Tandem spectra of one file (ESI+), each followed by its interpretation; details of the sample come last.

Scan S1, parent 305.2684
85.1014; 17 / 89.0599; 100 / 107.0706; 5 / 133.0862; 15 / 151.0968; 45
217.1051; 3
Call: Low-mass fragments fit 151.0968 C6H15O4+, 133.0862 C6H13O3+, 107.0706 C4H11O3+, 89.0599 C4H9O2+, 85.1014 C6H13+. Often a marker: 89.0599 (polyethylene glycol unit); isomers are possible. Retention time: 10.6 min.

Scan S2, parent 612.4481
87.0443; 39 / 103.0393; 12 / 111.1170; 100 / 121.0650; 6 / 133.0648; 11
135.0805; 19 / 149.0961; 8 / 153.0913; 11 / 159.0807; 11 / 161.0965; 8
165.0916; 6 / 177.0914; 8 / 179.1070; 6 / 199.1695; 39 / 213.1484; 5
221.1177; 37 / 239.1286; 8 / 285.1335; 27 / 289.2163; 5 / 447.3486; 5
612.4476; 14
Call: Low-mass fragments fit 165.0916 C10H13O2+, 149.0961 C10H13O+, 135.0805 C9H11O+, 121.0650 C8H9O+, 111.1170 C8H15+, 103.0393 C4H7O3+, 87.0443 C4H7O2+. Retention time: 11.6 min.

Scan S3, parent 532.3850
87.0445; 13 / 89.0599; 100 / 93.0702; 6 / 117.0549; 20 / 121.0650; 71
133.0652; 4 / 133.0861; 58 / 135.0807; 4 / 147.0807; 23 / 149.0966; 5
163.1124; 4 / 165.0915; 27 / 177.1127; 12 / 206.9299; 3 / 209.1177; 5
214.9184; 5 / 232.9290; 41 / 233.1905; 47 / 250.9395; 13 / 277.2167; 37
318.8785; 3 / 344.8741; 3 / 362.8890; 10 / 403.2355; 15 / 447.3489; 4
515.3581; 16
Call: Low-mass fragments fit 165.0915 C10H13O2+, 133.0861 C6H13O3+, 121.0650 C8H9O+, 117.0549 C5H9O3+, 93.0702 C7H9+, 89.0599 C4H9O2+, 87.0445 C4H7O2+. Often a marker: 133.0861 (polyethylene glycol unit), 89.0599 (polyethylene glycol unit); isomers are possible. Retention time: 13.1 min.

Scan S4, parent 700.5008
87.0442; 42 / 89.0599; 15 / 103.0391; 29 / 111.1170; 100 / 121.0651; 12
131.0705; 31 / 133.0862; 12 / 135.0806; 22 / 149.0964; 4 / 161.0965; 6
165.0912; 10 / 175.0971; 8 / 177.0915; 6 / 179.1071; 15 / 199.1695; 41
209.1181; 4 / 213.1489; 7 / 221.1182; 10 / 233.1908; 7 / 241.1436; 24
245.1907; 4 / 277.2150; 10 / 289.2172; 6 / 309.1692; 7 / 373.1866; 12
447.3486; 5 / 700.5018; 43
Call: Low-mass fragments fit 135.0806 C9H11O+, 133.0862 C6H13O3+, 131.0705 C6H11O3+, 121.0651 C8H9O+, 111.1170 C8H15+, 103.0391 C4H7O3+, 89.0599 C4H9O2+, 87.0442 C4H7O2+. Often a marker: 89.0599 (polyethylene glycol unit); isomers are possible. Retention time: 11.6 min.

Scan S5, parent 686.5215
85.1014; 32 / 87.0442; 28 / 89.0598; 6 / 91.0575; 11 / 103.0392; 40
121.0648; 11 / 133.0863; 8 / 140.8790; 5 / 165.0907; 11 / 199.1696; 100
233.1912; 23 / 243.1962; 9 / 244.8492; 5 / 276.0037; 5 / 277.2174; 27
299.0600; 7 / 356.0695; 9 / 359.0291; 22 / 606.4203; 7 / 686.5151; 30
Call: Low-mass fragments fit 133.0863 C6H13O3+, 121.0648 C8H9O+, 103.0392 C4H7O3+, 89.0598 C4H9O2+, 87.0442 C4H7O2+, 85.1014 C6H13+. Retention time: 11.9 min.

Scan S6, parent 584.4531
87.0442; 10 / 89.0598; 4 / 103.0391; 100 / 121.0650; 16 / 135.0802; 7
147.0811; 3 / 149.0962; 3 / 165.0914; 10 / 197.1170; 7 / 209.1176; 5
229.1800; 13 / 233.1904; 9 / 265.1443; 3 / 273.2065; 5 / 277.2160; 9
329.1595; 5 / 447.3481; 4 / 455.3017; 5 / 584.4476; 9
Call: Low-mass fragments fit 165.0914 C10H13O2+, 121.0650 C8H9O+, 103.0391 C4H7O3+, 87.0442 C4H7O2+. Retention time: 11.9 min.

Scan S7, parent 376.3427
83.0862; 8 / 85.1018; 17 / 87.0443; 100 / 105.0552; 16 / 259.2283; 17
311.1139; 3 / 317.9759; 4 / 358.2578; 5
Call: Low-mass fragments fit 105.0552 C4H9O3+, 87.0443 C4H7O2+, 85.1018 C6H13+, 83.0862 C6H11+. Retention time: 11.6 min.

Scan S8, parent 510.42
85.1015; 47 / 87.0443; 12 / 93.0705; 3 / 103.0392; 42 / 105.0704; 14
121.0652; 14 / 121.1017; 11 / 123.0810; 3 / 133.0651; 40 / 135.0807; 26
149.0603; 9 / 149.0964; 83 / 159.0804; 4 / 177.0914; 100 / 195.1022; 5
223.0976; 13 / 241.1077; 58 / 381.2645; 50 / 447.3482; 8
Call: Low-mass fragments fit 149.0964 C10H13O+, 135.0807 C9H11O+, 121.1017 C9H13+, 121.0652 C8H9O+, 105.0704 C8H9+, 103.0392 C4H7O3+, 87.0443 C4H7O2+, 85.1015 C6H13+. Retention time: 12.1 min.

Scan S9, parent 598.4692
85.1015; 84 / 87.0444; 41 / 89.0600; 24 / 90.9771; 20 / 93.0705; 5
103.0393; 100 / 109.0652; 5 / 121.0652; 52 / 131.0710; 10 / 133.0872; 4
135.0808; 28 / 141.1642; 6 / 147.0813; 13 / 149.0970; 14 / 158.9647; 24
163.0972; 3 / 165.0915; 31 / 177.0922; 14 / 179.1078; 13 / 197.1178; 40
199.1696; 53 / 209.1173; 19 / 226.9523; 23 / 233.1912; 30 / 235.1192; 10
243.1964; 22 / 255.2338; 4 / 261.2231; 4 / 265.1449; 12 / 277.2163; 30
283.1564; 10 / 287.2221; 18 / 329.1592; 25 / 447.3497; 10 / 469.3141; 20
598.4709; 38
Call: Low-mass fragments fit 165.0915 C10H13O2+, 149.0970 C10H13O+, 141.1642 C10H21+, 135.0808 C9H11O+, 131.0710 C6H11O3+, 121.0652 C8H9O+, 103.0393 C4H7O3+, 89.0600 C4H9O2+, 87.0444 C4H7O2+, 85.1015 C6H13+. Often a marker: 89.0600 (polyethylene glycol unit); isomers are possible. Retention time: 12.0 min.

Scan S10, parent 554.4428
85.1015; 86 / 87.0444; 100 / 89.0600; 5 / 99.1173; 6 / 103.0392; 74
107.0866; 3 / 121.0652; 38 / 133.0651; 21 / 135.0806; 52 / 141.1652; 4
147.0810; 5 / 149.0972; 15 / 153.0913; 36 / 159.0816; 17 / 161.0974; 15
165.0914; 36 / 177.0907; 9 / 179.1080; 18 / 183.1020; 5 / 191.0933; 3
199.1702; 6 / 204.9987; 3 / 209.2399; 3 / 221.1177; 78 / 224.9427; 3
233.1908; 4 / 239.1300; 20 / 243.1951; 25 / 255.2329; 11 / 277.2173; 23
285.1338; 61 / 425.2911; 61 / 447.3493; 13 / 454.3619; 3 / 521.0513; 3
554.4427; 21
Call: Low-mass fragments fit 135.0806 C9H11O+, 121.0652 C8H9O+, 103.0392 C4H7O3+, 99.1173 C7H15+, 89.0600 C4H9O2+, 87.0444 C4H7O2+, 85.1015 C6H13+. Retention time: 12.0 min.

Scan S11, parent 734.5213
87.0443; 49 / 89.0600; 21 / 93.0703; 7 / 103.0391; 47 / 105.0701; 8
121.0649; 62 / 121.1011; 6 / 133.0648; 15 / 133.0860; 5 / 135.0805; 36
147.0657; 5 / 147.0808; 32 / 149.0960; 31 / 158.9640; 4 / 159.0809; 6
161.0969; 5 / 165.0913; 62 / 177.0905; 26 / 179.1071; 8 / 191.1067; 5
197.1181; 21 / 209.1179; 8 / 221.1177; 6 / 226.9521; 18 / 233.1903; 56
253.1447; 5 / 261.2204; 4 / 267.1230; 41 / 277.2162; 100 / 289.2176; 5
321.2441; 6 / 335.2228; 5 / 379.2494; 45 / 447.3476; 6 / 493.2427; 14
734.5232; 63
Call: Low-mass fragments fit 149.0960 C10H13O+, 147.0657 C6H11O4+, 135.0805 C9H11O+, 121.1011 C9H13+, 121.0649 C8H9O+, 105.0701 C8H9+, 103.0391 C4H7O3+, 93.0703 C7H9+, 89.0600 C4H9O2+, 87.0443 C4H7O2+. Often a marker: 89.0600 (polyethylene glycol unit); isomers are possible. Retention time: 11.9 min.

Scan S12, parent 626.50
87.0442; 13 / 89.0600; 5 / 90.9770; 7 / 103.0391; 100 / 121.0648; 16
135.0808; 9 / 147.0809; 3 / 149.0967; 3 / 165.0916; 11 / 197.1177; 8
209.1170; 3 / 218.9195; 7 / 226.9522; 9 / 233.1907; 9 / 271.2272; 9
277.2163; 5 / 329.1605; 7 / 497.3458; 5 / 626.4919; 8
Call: Low-mass fragments fit 165.0916 C10H13O2+, 135.0808 C9H11O+, 121.0648 C8H9O+, 103.0391 C4H7O3+, 87.0442 C4H7O2+. Retention time: 13.0 min.

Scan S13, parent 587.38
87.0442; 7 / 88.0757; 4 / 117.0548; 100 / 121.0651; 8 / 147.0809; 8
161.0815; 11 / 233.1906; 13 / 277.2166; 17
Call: Low-mass fragments fit 161.0815 C7H13O4+, 121.0651 C8H9O+, 117.0548 C5H9O3+, 87.0442 C4H7O2+. Retention time: 10.7 min.

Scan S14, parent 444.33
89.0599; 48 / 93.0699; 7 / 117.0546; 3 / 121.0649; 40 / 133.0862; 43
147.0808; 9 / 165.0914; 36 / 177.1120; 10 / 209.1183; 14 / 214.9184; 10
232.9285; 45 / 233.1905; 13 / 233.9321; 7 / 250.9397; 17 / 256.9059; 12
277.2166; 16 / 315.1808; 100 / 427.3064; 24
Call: Low-mass fragments fit 133.0862 C6H13O3+, 121.0649 C8H9O+, 93.0699 C7H9+, 89.0599 C4H9O2+. Often a marker: 133.0862 (polyethylene glycol unit), 89.0599 (polyethylene glycol unit); isomers are possible. Retention time: 13.2 min.

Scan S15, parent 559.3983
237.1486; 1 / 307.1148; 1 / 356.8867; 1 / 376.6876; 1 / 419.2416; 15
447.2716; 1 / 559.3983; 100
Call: No confident match or formula. Retention time: 12.1 min.

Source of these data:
Source given for the study: environmental samples
Acquired on: Q Exactive
Study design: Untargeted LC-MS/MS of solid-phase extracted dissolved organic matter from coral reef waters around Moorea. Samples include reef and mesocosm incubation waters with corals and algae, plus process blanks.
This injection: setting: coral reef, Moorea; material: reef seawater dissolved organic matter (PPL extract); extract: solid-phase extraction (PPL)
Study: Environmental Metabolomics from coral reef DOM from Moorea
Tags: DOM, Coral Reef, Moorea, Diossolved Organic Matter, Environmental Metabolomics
